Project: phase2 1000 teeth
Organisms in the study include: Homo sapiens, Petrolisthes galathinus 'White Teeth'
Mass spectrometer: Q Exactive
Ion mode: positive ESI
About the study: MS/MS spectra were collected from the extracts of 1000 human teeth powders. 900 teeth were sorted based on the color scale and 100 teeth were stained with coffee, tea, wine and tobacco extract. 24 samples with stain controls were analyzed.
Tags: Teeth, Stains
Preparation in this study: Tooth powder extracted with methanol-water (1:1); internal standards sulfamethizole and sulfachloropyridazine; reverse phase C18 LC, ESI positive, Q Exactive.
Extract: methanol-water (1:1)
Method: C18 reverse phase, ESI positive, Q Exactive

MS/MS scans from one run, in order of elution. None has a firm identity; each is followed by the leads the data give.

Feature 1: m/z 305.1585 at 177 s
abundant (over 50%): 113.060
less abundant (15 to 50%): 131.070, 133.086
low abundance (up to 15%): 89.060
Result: Ion formula probably C14H25O7+.
Peak formulas, by exact mass: m/z 133.086 C6H13O3+ | m/z 131.070 C6H11O3+ | m/z 113.060 C6H9O2+ | m/z 89.060 C4H9O2+

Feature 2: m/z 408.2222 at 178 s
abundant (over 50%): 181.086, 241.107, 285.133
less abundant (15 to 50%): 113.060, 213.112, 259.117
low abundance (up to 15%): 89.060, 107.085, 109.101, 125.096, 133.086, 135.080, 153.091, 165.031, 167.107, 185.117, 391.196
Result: By mass alone: 113.060 C6H9O2+, 109.101 C8H13+, 107.085 C8H11+.

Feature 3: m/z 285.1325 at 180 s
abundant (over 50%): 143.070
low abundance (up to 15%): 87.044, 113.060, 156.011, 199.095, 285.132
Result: Possibly a dimer of the ion at 143.070. Formula candidates: C14H21O6+, score 0.74. Top candidate: [M+H]+ of C14H20O6. Assuming C14H21O6+: assigned ions: 143.070 C7H11O3+, 113.060 C6H9O2+, 87.044 C4H7O2+.

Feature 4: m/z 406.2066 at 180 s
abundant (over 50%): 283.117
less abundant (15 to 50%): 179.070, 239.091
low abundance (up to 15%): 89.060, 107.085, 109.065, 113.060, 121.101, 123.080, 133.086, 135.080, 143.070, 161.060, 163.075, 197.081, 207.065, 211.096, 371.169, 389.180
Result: By mass alone: 135.080 C9H11O+, 133.086 C6H13O3+, 121.101 C9H13+, 113.060 C6H9O2+.

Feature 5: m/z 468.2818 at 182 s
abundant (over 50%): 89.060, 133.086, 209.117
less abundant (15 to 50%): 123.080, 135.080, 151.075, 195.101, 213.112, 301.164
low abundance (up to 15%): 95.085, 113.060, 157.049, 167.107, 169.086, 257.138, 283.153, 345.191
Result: Ion C21H42NO10+, likely [M+NH4]+ of C21H38O10; structure open. This scan alone may not settle the call.
Peak formulas, by exact mass: m/z 257.138 C13H21O5+ | m/z 213.112 C11H17O4+ | m/z 209.117 C12H17O3+ | m/z 195.101 C11H15O3+ | m/z 169.086 C9H13O3+ | m/z 167.107 C10H15O2+ | m/z 157.049 C7H9O4+ | m/z 151.075 C9H11O2+ | m/z 135.080 C9H11O+ | m/z 133.086 C6H13O3+ | m/z 123.080 C8H11O+ | m/z 113.060 C6H9O2+ | m/z 95.085 C7H11+ | m/z 89.060 C4H9O2+

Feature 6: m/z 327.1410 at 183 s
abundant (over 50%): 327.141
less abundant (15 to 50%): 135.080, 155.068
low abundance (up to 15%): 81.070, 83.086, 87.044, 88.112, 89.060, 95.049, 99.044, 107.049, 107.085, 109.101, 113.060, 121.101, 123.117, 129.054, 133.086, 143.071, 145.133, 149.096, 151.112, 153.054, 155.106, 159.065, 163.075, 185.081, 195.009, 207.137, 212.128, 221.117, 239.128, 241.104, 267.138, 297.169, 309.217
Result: By mass alone: 151.112 C10H15O+, 149.096 C10H13O+, 145.133 C7H17N2O+, 143.071 C7H11O3+, 135.080 C9H11O+, 133.086 C6H13O3+, 123.117 C9H15+, 121.101 C9H13+, 109.101 C8H13+, 107.049 C7H7O+, 99.044 C5H7O2+, 89.060 C4H9O2+, 81.070 C6H9+. Formula candidates: C12H19N6O5+, score 0.11.

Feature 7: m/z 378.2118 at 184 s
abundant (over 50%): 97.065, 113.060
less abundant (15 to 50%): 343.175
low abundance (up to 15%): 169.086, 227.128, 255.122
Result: Ion C17H32NO8+, likely [M+NH4]+ of C17H28O8; structure open. This scan alone may not settle the call.
Peak formulas, by exact mass: m/z 343.175 C17H27O7+ loss of H2O + NH3 | m/z 227.128 C12H19O4+ | m/z 169.086 C9H13O3+ | m/z 113.060 C6H9O2+ | m/z 97.065 C6H9O+

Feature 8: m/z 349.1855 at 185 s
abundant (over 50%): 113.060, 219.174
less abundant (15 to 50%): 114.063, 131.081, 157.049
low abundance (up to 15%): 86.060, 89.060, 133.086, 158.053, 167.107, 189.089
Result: Ion formula probably C17H25N4O4+. This scan alone may not settle the call.
Peak formulas, by exact mass: m/z 219.174 C15H23O+ | m/z 167.107 C10H15O2+ | m/z 157.049 C7H9O4+ | m/z 131.081 C5H11N2O2+ | m/z 113.060 C6H9O2+ | m/z 86.060 C4H8NO+

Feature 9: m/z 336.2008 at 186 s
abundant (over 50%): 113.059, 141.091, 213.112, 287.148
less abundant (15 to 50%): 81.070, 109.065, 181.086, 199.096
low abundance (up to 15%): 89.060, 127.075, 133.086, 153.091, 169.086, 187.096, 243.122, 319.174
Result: Ion formula probably C15H30NO7+.
Peak formulas, by exact mass: m/z 319.174 C15H27O7+ loss of NH3 | m/z 287.148 C14H23O6+ loss of CH7NO | m/z 187.096 C9H15O4+ | m/z 181.086 C10H13O3+ | m/z 169.086 C9H13O3+ | m/z 153.091 C9H13O2+ | m/z 141.091 C8H13O2+ | m/z 133.086 C6H13O3+ | m/z 127.075 C7H11O2+ | m/z 113.059 C6H9O2+ | m/z 109.065 C7H9O+ | m/z 89.060 C4H9O2+ | m/z 81.070 C6H9+

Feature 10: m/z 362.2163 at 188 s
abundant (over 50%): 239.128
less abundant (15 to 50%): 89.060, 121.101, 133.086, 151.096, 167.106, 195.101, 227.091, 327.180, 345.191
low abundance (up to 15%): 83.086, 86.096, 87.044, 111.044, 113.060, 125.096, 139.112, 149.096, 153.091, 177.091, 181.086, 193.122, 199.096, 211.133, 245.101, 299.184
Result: Ion C17H32NO7+, likely [M+NH4]+ of C17H28O7; structure open.
Peak formulas, by exact mass: m/z 345.191 C17H29O7+ loss of NH3 | m/z 327.180 C17H27O6+ loss of H2O + NH3 | m/z 299.184 C16H27O5+ loss of CH5NO2 | m/z 211.133 C12H19O3+ | m/z 199.096 C10H15O4+ | m/z 195.101 C11H15O3+ | m/z 181.086 C10H13O3+ | m/z 167.106 C10H15O2+ | m/z 151.096 C6H15O4+ | m/z 149.096 C10H13O+ | m/z 139.112 C9H15O+ | m/z 133.086 C6H13O3+ | m/z 125.096 C8H13O+ | m/z 121.101 C9H13+ | m/z 113.060 C6H9O2+ | m/z 111.044 C6H7O2+ | m/z 89.060 C4H9O2+ | m/z 87.044 C4H7O2+

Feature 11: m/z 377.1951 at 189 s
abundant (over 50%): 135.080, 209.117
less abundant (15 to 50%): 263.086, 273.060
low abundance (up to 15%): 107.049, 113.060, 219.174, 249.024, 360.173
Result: [M+H]+ of C21H28O6, probably Bisphenol A bis(2,3-dihydroxypropyl) ether, CC(C)(c1ccc(OCC(O)CO)cc1)c1ccc(OCC(O)CO)cc1. Likely class: Benzene and substituted derivatives.
Peak formulas, by exact mass: m/z 209.117 C12H17O3+ | m/z 135.080 C9H11O+ | m/z 113.060 C6H9O2+ | m/z 107.049 C7H7O+
Candidates for C21H28O6 [M+H]+, with the chance of each: Bisphenol A bis(2,3-dihydroxypropyl) ether, CC(C)(c1ccc(OCC(O)CO)cc1)c1ccc(OCC(O)CO)cc1, p=0.75 | something else, p=0.25

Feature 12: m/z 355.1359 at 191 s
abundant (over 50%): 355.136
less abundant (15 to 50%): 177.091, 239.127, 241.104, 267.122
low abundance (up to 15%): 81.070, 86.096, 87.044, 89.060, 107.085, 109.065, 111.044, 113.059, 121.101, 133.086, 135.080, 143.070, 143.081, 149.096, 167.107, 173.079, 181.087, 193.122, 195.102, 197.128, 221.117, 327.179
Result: By mass alone: 149.096 C10H13O+, 133.086 C6H13O3+, 121.101 C9H13+, 107.085 C8H11+, 89.060 C4H9O2+, 87.044 C4H7O2+, 81.070 C6H9+. Formula candidates: C15H24NaO8+, score 0.28.

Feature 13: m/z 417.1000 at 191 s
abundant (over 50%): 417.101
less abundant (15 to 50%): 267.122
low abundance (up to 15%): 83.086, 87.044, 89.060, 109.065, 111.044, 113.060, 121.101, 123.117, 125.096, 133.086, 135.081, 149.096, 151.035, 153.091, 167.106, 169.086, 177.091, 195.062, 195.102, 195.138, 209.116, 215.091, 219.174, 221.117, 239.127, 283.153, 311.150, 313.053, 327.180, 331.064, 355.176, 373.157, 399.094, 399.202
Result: Formula candidates: C21H21O7S+, score 0.81; C17H21O12+, score 0.15. Top candidate: [M+H]+ of C21H20O7S. Assuming C21H21O7S+: fragment formulas: 331.064 C17H15O5S+, 313.053 C17H13O4S+, 221.117 C13H17O3+, 215.091 C10H15O5+, 195.102 C11H15O3+, 177.091 C11H13O2+, 169.086 C9H13O3+, 167.106 C10H15O2+, 153.091 C9H13O2+, 149.096 C10H13O+, 135.081 C9H11O+, 133.086 C6H13O3+, 123.117 C9H15+, 121.101 C9H13+, 113.060 C6H9O2+, 111.044 C6H7O2+, 109.065 C7H9O+, 89.060 C4H9O2+, 87.044 C4H7O2+, 83.086 C6H11+.

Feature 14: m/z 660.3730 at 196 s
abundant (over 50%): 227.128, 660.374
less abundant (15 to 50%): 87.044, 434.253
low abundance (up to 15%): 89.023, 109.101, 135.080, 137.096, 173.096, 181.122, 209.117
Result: Formula candidates: C36H54NO10+, score 0.60. Assuming C36H54NO10+: fragment formulas: 434.253 C24H36NO6+, 227.128 C12H19O4+, 209.117 C12H17O3+, 173.096 C12H13O+, 137.096 C9H13O+, 135.080 C9H11O+, 109.101 C8H13+, 89.023 C3H5O3+, 87.044 C4H7O2+.

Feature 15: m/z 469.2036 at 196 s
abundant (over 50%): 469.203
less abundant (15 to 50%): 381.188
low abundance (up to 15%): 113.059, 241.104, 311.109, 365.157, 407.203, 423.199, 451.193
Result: Ion formula probably C21H34NaO10+.
Peak formulas, by exact mass: m/z 469.203 precursor | m/z 451.193 C21H32NaO9+ loss of H2O | m/z 423.199 C20H32NaO8+ loss of CH2O2 | m/z 407.203 C20H32NaO7+ loss of CH2O3 | m/z 381.188 C18H30NaO7+ loss of C3H4O3 | m/z 311.109 C13H20NaO7+ | m/z 241.104 C10H18NaO5+ | m/z 113.059 C6H9O2+
